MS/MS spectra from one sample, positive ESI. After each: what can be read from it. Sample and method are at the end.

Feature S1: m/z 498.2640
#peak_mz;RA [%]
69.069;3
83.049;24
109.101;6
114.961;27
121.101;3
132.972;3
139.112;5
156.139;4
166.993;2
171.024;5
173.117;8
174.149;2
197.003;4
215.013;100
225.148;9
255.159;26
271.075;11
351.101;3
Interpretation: By mass alone: 173.117 C9H17O3+, 139.112 C9H15O+, 109.101 C8H13+, 83.049 C5H7O+. RT = 18.1 min

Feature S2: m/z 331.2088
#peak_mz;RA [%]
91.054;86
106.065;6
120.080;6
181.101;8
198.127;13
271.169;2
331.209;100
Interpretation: Formula candidates: C21H31OS+ 0.35. By mass alone: 120.080 C8H10N+, 106.065 C7H8N+, 91.054 C7H7+. Possible markers: 91.054 (benzyl or tropylium). RT = 17.9 min

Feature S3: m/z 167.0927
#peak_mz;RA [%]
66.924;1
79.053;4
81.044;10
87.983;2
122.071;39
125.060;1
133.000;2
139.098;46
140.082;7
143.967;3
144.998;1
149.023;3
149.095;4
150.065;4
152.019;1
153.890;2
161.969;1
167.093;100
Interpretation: Likely formula C7H10N4O ([M+H]+, ion C7H11N4O+). Class: Diazines. Estimated probability 0.87. RT = 17.7 min.
Structure candidates for C7H10N4O [M+H]+, most likely first: 4-amino-5-formamidomethyl-2-methylpyrimidine, Cc1ncc(CNC=O)c(N)n1 (37%); something else (63%)
Annotated peaks: 81.044 = C4H5N2+ loss of C3H6N2O; 122.071 = C6H8N3+ loss of CH3NO; 139.098 = C6H11N4+ loss of CO; 140.082 = C6H10N3O+ loss of HCN; 167.093 = precursor

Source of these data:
Source given for the study: environmental samples
Mass spectrometer: Q Exactive
Preparation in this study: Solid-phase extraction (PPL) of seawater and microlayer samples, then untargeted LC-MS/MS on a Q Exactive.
Sample: setting: seaspray mesocosm; extract: solid-phase extraction (PPL); material: filter
Title: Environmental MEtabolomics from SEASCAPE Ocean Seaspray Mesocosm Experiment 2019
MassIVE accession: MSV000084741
